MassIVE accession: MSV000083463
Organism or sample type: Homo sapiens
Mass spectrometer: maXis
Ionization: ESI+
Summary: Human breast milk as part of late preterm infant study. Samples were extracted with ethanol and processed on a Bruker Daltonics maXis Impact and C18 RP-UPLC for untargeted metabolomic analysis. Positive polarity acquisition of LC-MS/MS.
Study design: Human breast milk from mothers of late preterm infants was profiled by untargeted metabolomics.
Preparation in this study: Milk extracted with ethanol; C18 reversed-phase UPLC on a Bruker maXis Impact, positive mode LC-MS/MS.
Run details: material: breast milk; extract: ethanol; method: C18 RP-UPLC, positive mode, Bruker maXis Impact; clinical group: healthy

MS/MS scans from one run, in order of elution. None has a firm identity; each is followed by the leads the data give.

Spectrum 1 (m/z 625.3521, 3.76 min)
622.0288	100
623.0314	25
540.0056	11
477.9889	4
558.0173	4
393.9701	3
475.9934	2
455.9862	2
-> Ion formula probably C40H49O6+. This spectrum alone may not be enough to confirm it. Much of the strong signal is not assigned to this ion.

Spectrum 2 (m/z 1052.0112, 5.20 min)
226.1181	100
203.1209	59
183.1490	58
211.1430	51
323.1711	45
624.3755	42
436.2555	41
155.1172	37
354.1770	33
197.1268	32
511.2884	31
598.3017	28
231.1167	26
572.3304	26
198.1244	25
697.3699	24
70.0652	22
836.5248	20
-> Low-mass fragments fit 70.0652 C4H8N+.

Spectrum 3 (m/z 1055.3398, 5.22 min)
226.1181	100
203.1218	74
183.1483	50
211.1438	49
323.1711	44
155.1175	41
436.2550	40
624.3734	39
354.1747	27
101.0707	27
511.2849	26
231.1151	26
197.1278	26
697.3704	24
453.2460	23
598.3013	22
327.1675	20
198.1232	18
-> Low-mass fragments fit 101.0707 C4H9N2O+.

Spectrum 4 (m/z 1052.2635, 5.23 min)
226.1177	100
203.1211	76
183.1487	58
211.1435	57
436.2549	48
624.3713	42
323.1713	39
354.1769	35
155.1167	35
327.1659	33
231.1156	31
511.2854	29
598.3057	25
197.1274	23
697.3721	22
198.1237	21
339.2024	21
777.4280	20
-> Unknown.

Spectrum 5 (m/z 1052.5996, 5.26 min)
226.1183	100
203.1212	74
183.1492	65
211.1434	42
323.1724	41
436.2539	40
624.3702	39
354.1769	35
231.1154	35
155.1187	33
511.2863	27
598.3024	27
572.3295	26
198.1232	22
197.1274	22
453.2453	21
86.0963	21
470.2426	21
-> Low-mass fragments fit 86.0963 C5H12N+.

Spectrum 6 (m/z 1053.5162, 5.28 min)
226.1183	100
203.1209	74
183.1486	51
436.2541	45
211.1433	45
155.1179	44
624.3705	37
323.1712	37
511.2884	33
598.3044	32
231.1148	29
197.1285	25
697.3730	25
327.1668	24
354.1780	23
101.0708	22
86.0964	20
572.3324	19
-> Low-mass fragments fit 155.1179 C8H15N2O+, 101.0708 C4H9N2O+, 86.0964 C5H12N+.

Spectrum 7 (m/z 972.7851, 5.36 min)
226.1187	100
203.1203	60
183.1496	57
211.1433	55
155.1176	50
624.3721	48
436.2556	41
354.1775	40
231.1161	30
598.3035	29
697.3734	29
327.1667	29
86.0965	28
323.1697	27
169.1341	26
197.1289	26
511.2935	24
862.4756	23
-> Low-mass fragments fit 155.1176 C8H15N2O+, 86.0965 C5H12N+.
